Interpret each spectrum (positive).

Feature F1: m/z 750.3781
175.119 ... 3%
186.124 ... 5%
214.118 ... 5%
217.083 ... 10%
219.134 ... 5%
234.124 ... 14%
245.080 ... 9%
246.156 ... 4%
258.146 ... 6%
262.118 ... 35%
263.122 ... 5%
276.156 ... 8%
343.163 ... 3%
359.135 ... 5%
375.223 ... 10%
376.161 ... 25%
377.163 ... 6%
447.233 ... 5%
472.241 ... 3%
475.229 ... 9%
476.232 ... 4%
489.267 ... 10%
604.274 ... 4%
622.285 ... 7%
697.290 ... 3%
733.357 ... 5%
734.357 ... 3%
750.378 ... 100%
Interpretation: Not annotated. Observed at 3.0 min.

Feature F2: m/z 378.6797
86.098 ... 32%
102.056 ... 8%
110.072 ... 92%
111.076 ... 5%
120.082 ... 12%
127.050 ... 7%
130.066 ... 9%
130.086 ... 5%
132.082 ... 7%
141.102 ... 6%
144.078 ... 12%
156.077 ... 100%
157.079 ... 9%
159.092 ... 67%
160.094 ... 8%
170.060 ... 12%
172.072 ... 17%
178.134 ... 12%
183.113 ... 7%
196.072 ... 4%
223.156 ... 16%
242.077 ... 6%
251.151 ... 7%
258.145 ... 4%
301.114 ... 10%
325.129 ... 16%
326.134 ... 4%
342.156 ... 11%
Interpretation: Small ions: 172.072 C6H10N3O3+, 159.092 C10H11N2+, 156.077 C6H10N3O2+, 144.078 C5H10N3O2+, 141.102 C7H13N2O+, 132.082 C9H10N+, 130.066 C9H8N+, 127.050 C5H7N2O2+. Commonly read as 159.092 (tryptophan immonium), though other structures fit. Observed at 3.0 min.

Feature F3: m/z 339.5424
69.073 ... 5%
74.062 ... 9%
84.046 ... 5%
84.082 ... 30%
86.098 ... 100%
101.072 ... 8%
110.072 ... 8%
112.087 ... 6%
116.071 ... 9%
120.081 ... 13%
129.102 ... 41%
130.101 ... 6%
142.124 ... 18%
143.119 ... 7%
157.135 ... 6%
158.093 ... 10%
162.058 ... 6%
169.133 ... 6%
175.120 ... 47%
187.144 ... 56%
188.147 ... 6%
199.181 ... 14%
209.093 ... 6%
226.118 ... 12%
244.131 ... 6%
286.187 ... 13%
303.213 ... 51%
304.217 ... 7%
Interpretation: Small ions: 116.071 C5H10NO2+, 112.087 C5H10N3+, 101.072 C4H9N2O+. Observed at 3.2 min.

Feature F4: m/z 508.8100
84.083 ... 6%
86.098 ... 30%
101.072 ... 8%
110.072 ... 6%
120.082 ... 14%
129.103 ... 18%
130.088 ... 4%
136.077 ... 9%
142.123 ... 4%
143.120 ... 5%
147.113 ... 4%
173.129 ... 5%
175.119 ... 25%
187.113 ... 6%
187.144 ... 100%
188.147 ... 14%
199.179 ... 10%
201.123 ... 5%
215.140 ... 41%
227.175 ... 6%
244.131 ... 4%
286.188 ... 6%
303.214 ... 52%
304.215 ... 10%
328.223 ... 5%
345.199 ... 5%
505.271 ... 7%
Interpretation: Small ions: 129.103 C6H13N2O+. Observed at 3.2 min.

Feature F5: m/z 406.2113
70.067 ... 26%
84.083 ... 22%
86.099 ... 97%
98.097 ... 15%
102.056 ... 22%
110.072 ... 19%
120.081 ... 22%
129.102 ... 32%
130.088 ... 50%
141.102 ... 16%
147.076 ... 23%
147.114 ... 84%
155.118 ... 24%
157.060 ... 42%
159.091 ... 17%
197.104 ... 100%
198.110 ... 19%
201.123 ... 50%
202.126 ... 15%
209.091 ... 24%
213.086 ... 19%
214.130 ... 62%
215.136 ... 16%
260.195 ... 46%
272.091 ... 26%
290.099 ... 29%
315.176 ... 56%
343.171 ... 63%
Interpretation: Small ions: 141.102 C7H13N2O+, 129.102 C6H13N2O+, 110.072 C5H8N3+, 98.097 C6H12N+. Commonly read as 110.072 (histidine immonium), though other structures fit. Observed at 3.2 min.

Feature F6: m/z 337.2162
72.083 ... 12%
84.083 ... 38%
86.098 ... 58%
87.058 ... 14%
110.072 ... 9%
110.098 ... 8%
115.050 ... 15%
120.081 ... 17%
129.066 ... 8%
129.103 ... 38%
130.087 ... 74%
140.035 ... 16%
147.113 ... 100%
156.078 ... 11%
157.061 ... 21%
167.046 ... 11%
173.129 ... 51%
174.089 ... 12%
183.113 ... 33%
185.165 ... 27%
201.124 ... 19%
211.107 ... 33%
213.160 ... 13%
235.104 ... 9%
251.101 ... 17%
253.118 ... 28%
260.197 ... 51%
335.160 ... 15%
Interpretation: Small ions: 173.129 C8H17N2O2+, 147.113 C6H15N2O2+, 130.087 C6H12NO2+, 129.103 C6H13N2O+, 129.066 C5H9N2O2+, 115.050 C4H7N2O2+, 110.072 C5H8N3+. Observed at 3.2 min.

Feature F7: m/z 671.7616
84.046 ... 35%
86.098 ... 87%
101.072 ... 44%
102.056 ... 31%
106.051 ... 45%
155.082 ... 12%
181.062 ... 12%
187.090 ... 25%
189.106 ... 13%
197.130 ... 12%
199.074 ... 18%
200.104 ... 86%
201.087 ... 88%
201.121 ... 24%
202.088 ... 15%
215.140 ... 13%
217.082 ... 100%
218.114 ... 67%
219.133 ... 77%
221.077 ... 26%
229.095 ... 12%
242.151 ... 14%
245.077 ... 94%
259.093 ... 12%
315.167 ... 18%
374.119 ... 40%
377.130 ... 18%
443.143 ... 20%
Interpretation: Small ions: 155.082 C7H11N2O2+, 106.051 C3H8NO3+. Observed at 3.3 min.

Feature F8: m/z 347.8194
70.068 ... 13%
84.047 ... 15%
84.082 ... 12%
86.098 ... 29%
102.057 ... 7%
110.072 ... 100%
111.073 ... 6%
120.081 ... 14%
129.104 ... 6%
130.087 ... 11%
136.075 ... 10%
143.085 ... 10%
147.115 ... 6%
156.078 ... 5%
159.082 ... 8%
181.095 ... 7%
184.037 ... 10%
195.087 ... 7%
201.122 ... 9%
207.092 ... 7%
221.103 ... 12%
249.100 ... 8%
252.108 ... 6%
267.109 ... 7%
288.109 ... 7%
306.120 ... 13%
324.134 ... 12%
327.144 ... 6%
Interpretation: No annotation. Observed at 3.3 min.

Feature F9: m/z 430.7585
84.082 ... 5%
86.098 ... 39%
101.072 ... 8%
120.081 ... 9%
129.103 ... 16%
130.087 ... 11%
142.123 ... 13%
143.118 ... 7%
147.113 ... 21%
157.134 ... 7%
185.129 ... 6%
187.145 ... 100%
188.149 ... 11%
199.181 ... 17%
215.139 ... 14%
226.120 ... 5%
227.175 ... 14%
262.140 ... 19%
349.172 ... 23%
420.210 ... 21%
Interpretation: Small ions: 157.134 C8H17N2O+, 147.113 C6H15N2O2+, 143.118 C7H15N2O+, 142.123 C8H16NO+, 130.087 C6H12NO2+, 129.103 C6H13N2O+. Observed at 3.3 min.

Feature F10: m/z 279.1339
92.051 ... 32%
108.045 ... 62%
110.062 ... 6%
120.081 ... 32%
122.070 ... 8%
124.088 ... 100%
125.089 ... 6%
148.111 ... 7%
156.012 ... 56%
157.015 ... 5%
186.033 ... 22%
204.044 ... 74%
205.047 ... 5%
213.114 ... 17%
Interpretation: Small ions: 124.088 C6H10N3+, 108.045 C6H6NO+. Observed at 3.4 min.

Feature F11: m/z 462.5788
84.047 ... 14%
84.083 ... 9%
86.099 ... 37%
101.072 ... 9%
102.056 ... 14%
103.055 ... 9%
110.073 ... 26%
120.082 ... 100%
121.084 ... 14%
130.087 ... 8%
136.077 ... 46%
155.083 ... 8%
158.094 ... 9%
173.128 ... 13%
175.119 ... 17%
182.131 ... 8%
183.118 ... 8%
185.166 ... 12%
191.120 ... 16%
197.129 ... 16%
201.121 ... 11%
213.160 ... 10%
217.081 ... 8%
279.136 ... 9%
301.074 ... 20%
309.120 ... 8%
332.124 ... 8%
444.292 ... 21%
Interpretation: Small ions: 136.077 C8H10NO+, 103.055 C8H7+. Commonly read as 136.077 (tyrosine immonium), though other structures fit. Observed at 3.4 min.

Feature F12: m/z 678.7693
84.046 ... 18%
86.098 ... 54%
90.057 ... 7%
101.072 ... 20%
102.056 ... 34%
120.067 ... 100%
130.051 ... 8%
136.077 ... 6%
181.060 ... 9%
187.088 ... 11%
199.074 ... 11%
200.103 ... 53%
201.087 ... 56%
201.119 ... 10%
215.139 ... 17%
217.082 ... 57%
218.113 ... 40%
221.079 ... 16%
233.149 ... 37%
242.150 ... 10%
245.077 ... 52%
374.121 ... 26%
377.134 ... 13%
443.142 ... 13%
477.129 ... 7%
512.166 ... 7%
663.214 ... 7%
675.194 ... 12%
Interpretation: Small ions: 102.056 C4H8NO2+, 101.072 C4H9N2O+. Observed at 3.5 min.

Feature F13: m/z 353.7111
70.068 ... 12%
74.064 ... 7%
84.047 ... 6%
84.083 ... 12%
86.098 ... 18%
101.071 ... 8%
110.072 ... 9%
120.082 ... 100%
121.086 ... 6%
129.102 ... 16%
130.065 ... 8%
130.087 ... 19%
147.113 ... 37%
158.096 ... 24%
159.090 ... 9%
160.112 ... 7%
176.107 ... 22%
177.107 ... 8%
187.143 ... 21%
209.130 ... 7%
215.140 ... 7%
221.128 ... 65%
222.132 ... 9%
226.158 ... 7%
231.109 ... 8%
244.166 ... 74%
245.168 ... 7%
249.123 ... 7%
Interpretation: Small ions: 147.113 C6H15N2O2+, 130.087 C6H12NO2+, 130.065 C9H8N+, 101.071 C4H9N2O+. Observed at 3.5 min.

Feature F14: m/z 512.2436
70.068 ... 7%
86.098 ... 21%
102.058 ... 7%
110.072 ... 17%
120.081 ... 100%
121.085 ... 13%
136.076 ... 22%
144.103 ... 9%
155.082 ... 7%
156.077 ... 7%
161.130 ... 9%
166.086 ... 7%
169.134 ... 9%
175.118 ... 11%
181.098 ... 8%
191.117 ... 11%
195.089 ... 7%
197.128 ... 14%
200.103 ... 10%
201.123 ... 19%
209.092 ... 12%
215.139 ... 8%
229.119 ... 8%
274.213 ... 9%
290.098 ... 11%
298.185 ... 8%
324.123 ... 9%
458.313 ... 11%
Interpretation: Small ions: 169.134 C9H17N2O+, 156.077 C6H10N3O2+, 155.082 C7H11N2O2+, 136.076 C8H10NO+. Commonly read as 136.076 (tyrosine immonium), though other structures fit. Observed at 3.5 min.

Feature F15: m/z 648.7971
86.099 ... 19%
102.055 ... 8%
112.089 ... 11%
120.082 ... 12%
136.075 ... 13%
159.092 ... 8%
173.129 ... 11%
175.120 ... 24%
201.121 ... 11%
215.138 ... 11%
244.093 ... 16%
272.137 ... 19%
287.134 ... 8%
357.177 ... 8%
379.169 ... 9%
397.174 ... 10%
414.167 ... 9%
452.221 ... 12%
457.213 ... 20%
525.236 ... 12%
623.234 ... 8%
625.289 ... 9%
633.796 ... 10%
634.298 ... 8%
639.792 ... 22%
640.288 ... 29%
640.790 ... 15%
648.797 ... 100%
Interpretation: Small ions: 173.129 C8H17N2O2+, 159.092 C10H11N2+. Commonly read as 159.092 (tryptophan immonium), though other structures fit. Observed at 3.6 min.

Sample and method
Sample origin: Mus musculus
MS platform: maXis
Preparation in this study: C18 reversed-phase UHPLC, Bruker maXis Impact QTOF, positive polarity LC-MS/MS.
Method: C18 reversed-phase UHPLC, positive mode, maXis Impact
Data set: SEED - Role of type I and type II natural killer T (NKT) cells in NASH (Non-alcoholic steatohepatitis)
